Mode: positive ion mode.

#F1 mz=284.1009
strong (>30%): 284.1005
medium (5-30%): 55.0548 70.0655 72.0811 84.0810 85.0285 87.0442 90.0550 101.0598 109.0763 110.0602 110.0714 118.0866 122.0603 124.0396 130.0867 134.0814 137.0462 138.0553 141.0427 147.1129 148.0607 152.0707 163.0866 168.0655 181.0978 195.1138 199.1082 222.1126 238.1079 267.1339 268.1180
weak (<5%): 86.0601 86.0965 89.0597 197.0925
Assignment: Low-mass fragments fit 152.0707 C8H10NO2+, 147.1129 C6H15N2O2+, 138.0553 C7H8NO2+, 134.0814 C5H12NO3+, 130.0867 C6H12NO2+, 124.0396 C6H6NO2+, 122.0603 C7H8NO+, 118.0866 C5H12NO2+, 110.0714 C5H8N3+, 110.0602 C6H8NO+, 109.0763 C6H9N2+, 101.0598 C5H9O2+, 90.0550 C3H8NO2+, 89.0597 C4H9O2+, 87.0442 C4H7O2+, 86.0965 C5H12N+, 86.0601 C4H8NO+, 85.0285 C4H5O2+, 84.0810 C5H10N+, 72.0811 C4H10N+, 70.0655 C4H8N+, 55.0548 C4H7+. Retention time: 17 s.

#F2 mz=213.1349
strong (>30%): 150.1029 [C8H12N3+ (loss of CH5NO2)] 196.1086 [C9H14N3O2+ (loss of NH3)] 213.1350 [C9H17N4O2+ precursor]
medium (5-30%): 70.0655 [C4H8N+ (loss of C5H9N3O2)] 72.0811 [C4H10N+ (loss of C5H7N3O2)] 82.0653 [C5H8N+ (loss of C4H9N3O2)] 113.0823 [C4H9N4+ (loss of C5H8O2)] 114.0665 [C4H8N3O+ (loss of C5H9NO)] 116.0709 [C5H10NO2+ (loss of C4H7N3)] 125.0713 [C6H9N2O+ (loss of C3H8N2O)] 195.0770 195.1245 [C9H15N4O+ (loss of H2O)]
weak (<5%): 55.0548 [C4H7+ (loss of C5H10N4O2)] 87.0442 [C4H7O2+ (loss of C5H10N4)] 100.0758 101.0599 [C5H9O2+ (loss of C4H8N4)] 110.0714 124.0873 126.0746 126.0917 [C7H12NO+ (loss of C2H5N3O)] 138.0917 144.1022 [C7H14NO2+ (loss of C2H3N3)] 151.1062 152.0821 152.1185 [C8H14N3+ (loss of CH3NO2)] 153.0661 [C7H9N2O2+ (loss of C2H8N2)] 153.1025 154.0865 [C8H12NO2+ (loss of CH5N3)] 168.1133 [C8H14N3O+ (loss of CH3NO)] 178.0979 182.0814 194.0824 194.0930 195.1135 196.0805 197.1121
Assignment: C9H17N4O2+; most likely C9H16N4O2 as [M+H]+. No structure assigned. Retention time: 26 s.

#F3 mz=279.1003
strong (>30%): 70.0655 [C4H8N+] 81.0337 [C5H5O+ (loss of C5H14N2O4S)] 84.0446 [C4H6NO+ (loss of C6H13NO4S)] 85.0286 [C4H5O2+ (loss of C6H14N2O3S)] 87.0442 [C4H7O2+ (loss of C6H12N2O3S)] 97.0286 [C5H5O2+ (loss of C5H14N2O3S)] 101.0599 [C5H9O2+ (loss of C5H10N2O3S)] 104.0530 [C4H10NS+ (loss of C6H9NO5)] 113.0599 [C6H9O2+ (loss of C4H10N2O3S)] 120.0811 [C8H10N+ (loss of C2H9NO5S)] 133.0322 [C5H9O2S+ (loss of C5H10N2O3)] 143.0707 [C7H11O3+ (loss of C3H8N2O2S)] 150.0588 [C5H12NO2S+ (loss of C5H7NO3)] 214.1442 234.1131 242.1388 260.1496 261.0873 262.1289 279.0977
medium (5-30%): 55.0547 [C4H7+] 56.0500 [C3H6N+] 59.0496 [C3H7O+] 83.0494 [C5H7O+ (loss of C5H12N2O4S)] 84.0810 [C5H10N+ (loss of C5H9NO5S)] 86.0966 [C5H12N+ (loss of C5H7NO5S)] 109.0287 [C6H5O2+ (loss of C4H14N2O3S)] 111.0443 [C6H7O2+ (loss of C4H12N2O3S)] 130.0503 [C5H8NO3+ (loss of C5H11NO2S)] 138.0919 [C8H12NO+ (loss of C2H7NO4S)] 145.0738 156.1020 [C8H14NO2+ (loss of C2H5NO3S)] 216.1230 [C10H18NO4+ (loss of HNOS)] 244.1185 262.0913 262.1073
Assignment: [M+H]+ of C10H18N2O5S; a weak lead is gamma-Glutamylmethionine, CSCCC(NC(=O)CCC(N)C(=O)O)C(=O)O or something close to it. Likely class: Carboxylic acids and derivatives. This scan alone may not settle the call. Retention time: 32 s.
Possible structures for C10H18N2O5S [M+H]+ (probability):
gamma-Glutamylmethionine, CSCCC(NC(=O)CCC(N)C(=O)O)C(=O)O: 17%
something else: 83%

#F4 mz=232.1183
strong (>30%): 100.0758 [C5H10NO+ (loss of C5H8O4)] 126.0553 [C6H8NO2+ (loss of C4H10O3)] 168.1022 [C9H14NO2+ (loss of CH2O2 + H2O)] 214.1078 [C10H16NO4+ (loss of H2O)]
medium (5-30%): 72.0811 [C4H10N+ (loss of C6H8O5)] 81.0702 [C6H9+ (loss of C4H9NO5)] 86.0966 [C5H12N+ (loss of C5H6O5)] 88.0395 [C3H6NO2+ (loss of C7H12O3)] 95.0493 [C6H7O+ (loss of C4H11NO4)] 101.0599 [C5H9O2+ (loss of C5H9NO3)] 108.0445 [C6H6NO+ (loss of C4H12O4)] 109.0651 [C7H9O+ (loss of C3H9NO4)] 111.0808 [C7H11O+ (loss of C3H7NO4)] 113.0601 [C6H9O2+ (loss of C4H9NO3)] 114.0553 [C5H8NO2+ (loss of C5H10O3)] 118.0864 [C5H12NO2+ (loss of C5H6O3)] 123.0809 [C8H11O+ (loss of C2H7NO4)] 127.0758 [C7H11O2+ (loss of C3H7NO3)] 137.0602 [C8H9O2+ (loss of C2H9NO3)] 155.0707 [C8H11O3+ (loss of C2H7NO2)] 169.1058 172.1335 179.0703 [C10H11O3+ (loss of 2 H2O + NH3)] 179.1067 196.0974 [C10H14NO3+ (loss of 2 H2O)] 197.0815 [C10H13O4+ (loss of H2O + NH3)] 197.1179 215.0820 215.0916 [C10H15O5+ (loss of NH3)] 217.0735 232.1176 [C10H18NO5+ precursor]
weak (<5%): 80.0497 [C5H6N+ (loss of C5H12O5)] 99.0442 [C5H7O2+ (loss of C5H11NO3)] 130.0655 [C9H8N+ (loss of CH10O5)] 164.9304 197.1012
Assignment: The ion is C10H18NO5+. This scan alone may not settle the call. Retention time: 83 s.

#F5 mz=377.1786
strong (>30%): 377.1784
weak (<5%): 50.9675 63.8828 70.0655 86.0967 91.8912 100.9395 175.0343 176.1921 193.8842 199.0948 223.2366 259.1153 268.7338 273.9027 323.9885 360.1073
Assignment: Low-mass fragments fit 86.0967 C5H12N+, 70.0655 C4H8N+. Retention time: 89 s.

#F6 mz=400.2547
strong (>30%): 143.0706 [C7H11O3+]
medium (5-30%): 57.0340 [C3H5O+] 59.0497 [C3H7O+] 85.0286 [C4H5O2+] 87.0442 [C4H7O2+] 101.0598 [C5H9O2+] 113.0599 [C6H9O2+] 139.0758 [C8H11O2+] 144.0741 167.0705 [C9H11O3+] 185.0813 [C9H13O4+]
weak (<5%): 53.9350 56.9760 59.9440 73.0287 77.9566 81.0336 111.0443 [C6H7O2+] 151.0756 175.1906 243.1231 261.1338 391.2084
Assignment: Tentative composition C17H38NO9+. Retention time: 94 s.

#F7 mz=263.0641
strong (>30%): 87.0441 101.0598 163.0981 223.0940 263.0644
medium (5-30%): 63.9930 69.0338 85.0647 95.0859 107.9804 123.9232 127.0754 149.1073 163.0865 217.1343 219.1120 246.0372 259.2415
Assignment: The ion is C10H12N2NaO5+. Another ion of the same compound would help confirm this. Retention time: 112 s.

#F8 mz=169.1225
strong (>30%): 81.0701 [C6H9+ (loss of C4H8O2)] 85.0650 [C5H9O+ (loss of C5H8O)] 95.0856 [C7H11+ (loss of C3H6O2)] 99.0442 [C5H7O2+ (loss of C5H10)] 109.0650 [C7H9O+ (loss of C3H8O)] 110.0603 110.0966 123.0807 [C8H11O+ (loss of C2H6O)] 138.0918 140.1074
medium (5-30%): 55.0548 [C4H7+ (loss of C6H10O2)] 67.0546 [C5H7+ (loss of C5H10O2)] 69.0703 [C5H9+ (loss of C5H8O2)] 71.0495 [C4H7O+ (loss of C6H10O)] 79.0544 [C6H7+ (loss of C4H10O2)] 82.0653 83.0857 [C6H11+ (loss of C4H6O2)] 93.0700 [C7H9+ (loss of C3H8O2)] 96.0446 96.0809 97.0650 [C6H9O+ (loss of C4H8O)] 99.0805 [C6H11O+ (loss of C4H6O)] 105.0700 [C8H9+ (loss of C2H8O2)] 107.0857 [C8H11+ (loss of C2H6O2)] 109.1016 [C8H13+ (loss of C2H4O2)] 111.0443 [C6H7O2+ (loss of C4H10)] 111.0807 [C7H11O+ (loss of C3H6O)] 113.0963 [C7H13O+ (loss of C3H4O)] 125.0965 [C8H13O+ (loss of C2H4O)] 127.1122 [C8H15O+ (loss of C2H2O)] 128.0194 137.0601 143.1070 [C8H15O2+ (loss of C2H2)] 146.0302 151.0757 169.1224 [C10H17O2+ precursor]
Assignment: The ion is C10H17O2+. Retention time: 135 s.

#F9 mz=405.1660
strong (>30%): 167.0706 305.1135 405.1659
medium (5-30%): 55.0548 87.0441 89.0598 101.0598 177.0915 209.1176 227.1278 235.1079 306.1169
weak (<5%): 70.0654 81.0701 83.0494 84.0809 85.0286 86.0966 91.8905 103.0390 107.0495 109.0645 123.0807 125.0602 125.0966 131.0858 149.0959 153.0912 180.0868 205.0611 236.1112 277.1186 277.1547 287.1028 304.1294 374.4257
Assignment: Ranked ion formulas (unconfirmed): C20H25N2O7+ 0.59. If right, neutral C20H24N2O7, [M+H]+. Under C20H25N2O7+: peaks explained: 305.1135 C15H17N2O5+, 235.1079 C12H15N2O3+, 227.1278 C12H19O4+, 209.1176 C12H17O3+, 177.0915 C11H13O2+, 167.0706 C9H11O3+, 103.0390 C4H7O3+, 101.0598 C5H9O2+, 89.0598 C4H9O2+, 87.0441 C4H7O2+, 86.0966 C5H12N+, 84.0809 C5H10N+, 70.0654 C4H8N+, 55.0548 C4H7+. Retention time: 146 s.

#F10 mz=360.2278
strong (>30%): 60.0813 [C3H10N+] 360.2289 [C20H30N3O3+ precursor]
medium (5-30%): 69.0703 [C5H9+] 81.0702 [C6H9+] 89.0598 93.0700 [C7H9+] 95.0492 [C6H7O+] 95.0856 [C7H11+] 97.0650 [C6H9O+] 99.0442 [C5H7O2+] 101.0599 [C5H9O2+] 107.0857 [C8H11+] 109.0651 [C7H9O+] 109.1014 [C8H13+] 123.0808 [C8H11O+] 125.0600 [C7H9O2+] 127.0757 [C7H11O2+] 133.1016 [C10H13+] 135.0808 [C9H11O+] 139.0756 [C8H11O2+] 141.0915 [C8H13O2+] 143.1070 [C8H15O2+] 145.1018 [C11H13+] 149.0964 [C10H13O+] 151.0757 [C9H11O2+] 153.0913 [C9H13O2+] 155.1069 [C9H15O2+] 159.0918 [C10H11N2+] 161.0963 [C11H13O+ (loss of C9H17N3O2)] 163.0753 [C10H11O2+ (loss of C10H19N3O)] 163.1120 [C11H15O+ (loss of C9H15N3O2)] 165.0915 [C10H13O2+ (loss of C10H17N3O)] 188.0710 [C11H10NO2+ (loss of C9H20N2O)] 302.1388 307.1540 307.1900 [C16H25N3O3+•]
Assignment: Tentative composition C20H30N3O3+. This scan alone may not settle the call. Retention time: 172 s.

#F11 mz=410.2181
strong (>30%): 177.0913 [C11H13O2+] 193.0864 [C11H13O3+]
medium (5-30%): 71.0495 [C4H7O+] 85.0651 [C5H9O+] 91.8920 95.0494 [C6H7O+] 95.0857 [C7H11+] 99.0443 [C5H7O2+] 105.0702 [C8H9+] 107.0859 [C8H11+] 109.0651 [C7H9O+] 109.1016 [C8H13+] 120.0812 [C8H10N+] 121.1014 [C9H13+] 123.0810 [C8H11O+] 125.0967 [C8H13O+] 133.0654 [C9H9O+] 133.1016 [C10H13+] 137.0602 [C8H9O2+] 137.0967 [C9H13O+] 145.1020 [C11H13+] 149.0966 [C10H13O+] 151.0755 [C9H11O2+] 151.1122 [C10H15O+] 153.0918 [C9H13O2+] 161.0599 [C10H9O2+] 163.0757 [C10H11O2+] 163.1122 [C11H15O+] 167.0707 [C9H11O3+] 178.0950 180.1031 [C10H14NO2+] 194.0900 195.1026 [C11H15O3+] 221.1180 [C13H17O3+ (loss of C8H15NO4)] 295.1530 410.2232
Assignment: Tentative composition C21H32NO7+. Retention time: 185 s.

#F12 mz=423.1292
strong (>30%): 180.1023 181.0499 [C9H9O4+]
medium (5-30%): 59.0497 [C3H7O+] 87.0443 [C4H7O2+] 89.0599 [C4H9O2+] 97.0649 [C6H9O+] 99.0441 [C5H7O2+] 107.0858 [C8H11+] 109.0650 [C7H9O+] 123.0446 [C7H7O2+] 125.0964 [C8H13O+] 126.0918 133.0864 [C6H13O3+] 137.0601 [C8H9O2+] 143.1069 [C8H15O2+] 153.0550 [C8H9O3+] 155.0702 [C8H11O3+] 165.0550 [C9H9O3+] 165.0914 [C10H13O2+] 175.0759 [C11H11O2+] 180.0789 181.1059 193.0500 [C10H9O4+] 193.0867 [C11H13O3+] 197.0449 [C9H9O5+] 207.0659 [C11H11O4+] 208.0733 [C11H12O4+•] 210.1137 225.0762 [C11H13O5+ (loss of C9H10O5)] 226.0840 [C11H14O5+•] 280.2281 406.2216
weak (<5%): 55.0548 [C4H7+] 83.0858 [C6H11+] 85.0650 [C5H9O+] 306.1905
Assignment: C20H23O10+; most likely C20H22O10 as [M+H]+. No structure assigned. This scan alone may not settle the call. Retention time: 187 s.
Possible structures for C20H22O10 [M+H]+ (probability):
COc1cc(C(=O)C(CO)Oc2c(OC)cc(C(=O)O)cc2OC)cc(OC)c1O: 42%
something else: 58%

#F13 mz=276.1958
strong (>30%): 276.1960 [C17H26NO2+ precursor]
medium (5-30%): 55.0547 [C4H7+] 81.0702 [C6H9+ (loss of C11H17NO2)] 95.0857 [C7H11+ (loss of C10H15NO2)] 99.0441 [C5H7O2+ (loss of C12H19N)] 101.0598 [C5H9O2+ (loss of C12H17N)] 107.0857 [C8H11+ (loss of C9H15NO2)] 125.0601 [C7H9O2+ (loss of C10H17N)] 176.1438 [C12H18N+ (loss of C5H8O2)] 177.1275 [C12H17O+ (loss of C5H9NO)] 195.1386 [C12H19O2+ (loss of C5H7N)] 232.1699 [C15H22NO+ (loss of C2H4O)] 241.1438 259.1553
weak (<5%): 69.0702 [C5H9+] 83.0494 [C5H7O+ (loss of C12H19NO)] 93.0699 [C7H9+ (loss of C10H17NO2)] 109.1013 [C8H13+ (loss of C9H13NO2)] 111.0806 [C7H11O+ (loss of C10H15NO)] 119.0857 [C9H11+ (loss of C8H15NO2)] 121.1014 [C9H13+ (loss of C8H13NO2)] 123.0807 [C8H11O+ (loss of C9H15NO)] 133.1015 [C10H13+ (loss of C7H13NO2)] 135.1172 [C10H15+ (loss of C7H11NO2)] 137.0964 [C9H13O+ (loss of C8H13NO)] 139.1120 [C9H15O+ (loss of C8H11NO)] 147.1169 [C11H15+ (loss of C6H11NO2)] 149.0965 [C10H13O+ (loss of C7H13NO)] 149.1324 [C11H17+ (loss of C6H9NO2)] 159.1173 [C12H15+ (loss of C5H11NO2)] 177.1470 178.1593 [C12H20N+ (loss of C5H6O2)] 205.1225 [C13H17O2+ (loss of C4H9N)] 215.1281 223.1330 230.1176
Assignment: Tentative composition C17H26NO2+. Retention time: 196 s.

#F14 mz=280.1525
strong (>30%): 280.1520 [C13H23NNaO4+ precursor]
medium (5-30%): 109.0651 [C7H9O+ (loss of C6H14NNaO3)] 203.1070 [C13H15O2+ (loss of H8NNaO2)] 262.1415 [C13H21NNaO3+ (loss of H2O)]
weak (<5%): 71.0495 [C4H7O+] 81.0700 [C6H9+ (loss of C7H14NNaO4)] 83.0855 [C6H11+ (loss of C7H12NNaO4)] 85.0649 [C5H9O+ (loss of C8H14NNaO3)] 91.8905 93.0699 [C7H9+ (loss of C6H14NNaO4)] 95.0855 [C7H11+ (loss of C6H12NNaO4)] 99.0441 [C5H7O2+ (loss of C8H16NNaO2)] 101.0598 [C5H9O2+ (loss of C8H14NNaO2)] 107.0856 [C8H11+ (loss of C5H12NNaO4)] 109.1014 [C8H13+ (loss of C5H10NNaO4)] 111.0806 [C7H11O+ (loss of C6H12NNaO3)] 121.1013 [C9H13+ (loss of C4H10NNaO4)] 125.0963 [C8H13O+ (loss of C5H10NNaO3)] 131.0856 [C10H11+ (loss of C3H12NNaO4)] 133.0649 [C9H9O+ (loss of C4H14NNaO3)] 133.1014 [C10H13+ (loss of C3H10NNaO4)] 135.0809 [C9H11O+ (loss of C4H12NNaO3)] 137.0600 [C8H9O2+ (loss of C5H14NNaO2)] 145.1013 [C11H13+ (loss of C2H10NNaO4)] 147.1171 [C11H15+ (loss of C2H8NNaO4)] 149.0962 [C10H13O+ (loss of C3H10NNaO3)] 151.0756 [C9H11O2+ (loss of C4H12NNaO2)] 151.1118 [C10H15O+ (loss of C3H8NNaO3)] 153.0908 [C9H13O2+ (loss of C4H10NNaO2)] 161.0963 [C11H13O+ (loss of C2H10NNaO3)] 175.1121 [C12H15O+ (loss of CH8NNaO3)] 245.1172 259.0857 263.1273 263.1440 264.1595
Assignment: C13H23NNaO4+; most likely C13H23NO4 as [M+Na]+. No structure assigned. Another ion of the same compound would help confirm this. Retention time: 202 s.

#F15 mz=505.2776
strong (>30%): 505.2775 [C26H42NaO8+ precursor]
medium (5-30%): 55.0546 [C4H7+] 59.0497 [C3H7O+] 81.0337 [C5H5O+] 81.0702 [C6H9+] 83.0492 [C5H7O+] 91.8911 93.0699 [C7H9+] 95.0492 [C6H7O+] 95.0856 [C7H11+] 97.0650 [C6H9O+] 99.0440 [C5H7O2+] 123.0807 [C8H11O+] 123.1170 [C9H15+] 125.0601 [C7H9O2+] 125.0964 [C8H13O+] 126.0916 127.0756 [C7H11O2+] 127.1119 [C8H15O+] 133.1008 [C10H13+] 135.0809 [C9H11O+] 135.1174 [C10H15+] 137.0082 [C3H5O6+] 143.1068 [C8H15O2+] 149.0959 [C10H13O+] 151.1118 [C10H15O+] 154.1861 167.1064 [C10H15O2+] 180.1022 191.1434 [C13H19O+] 194.0927 278.0065 303.9627 313.8239 361.1400 362.1421
Assignment: C26H42NaO8+; most likely C26H42O8 as [M+Na]+. No structure assigned. Another ion of the same compound would help confirm this. Retention time: 208 s.

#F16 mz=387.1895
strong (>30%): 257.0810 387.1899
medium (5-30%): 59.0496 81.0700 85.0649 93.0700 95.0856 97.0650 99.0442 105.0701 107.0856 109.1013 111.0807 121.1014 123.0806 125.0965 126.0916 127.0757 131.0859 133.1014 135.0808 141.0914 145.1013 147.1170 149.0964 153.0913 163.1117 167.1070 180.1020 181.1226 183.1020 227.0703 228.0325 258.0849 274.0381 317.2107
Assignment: Low-mass fragments fit 149.0964 C10H13O+, 147.1170 C11H15+, 145.1013 C11H13+, 141.0914 C8H13O2+, 135.0808 C9H11O+, 133.1014 C10H13+, 131.0859 C10H11+, 127.0757 C7H11O2+, 126.0916 C7H12NO+, 125.0965 C8H13O+, 123.0806 C8H11O+, 121.1014 C9H13+, 111.0807 C7H11O+, 109.1013 C8H13+, 107.0856 C8H11+, 105.0701 C8H9+, 99.0442 C5H7O2+, 97.0650 C6H9O+, 95.0856 C7H11+, 93.0700 C7H9+, 85.0649 C5H9O+, 81.0700 C6H9+, 59.0496 C3H7O+. Retention time: 210 s.

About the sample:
Source: Homo sapiens
Mass spectrometer: Q Exactive
Study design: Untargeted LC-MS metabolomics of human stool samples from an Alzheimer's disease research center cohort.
Material: stool
Project: U19 Stanford ADRC Samples
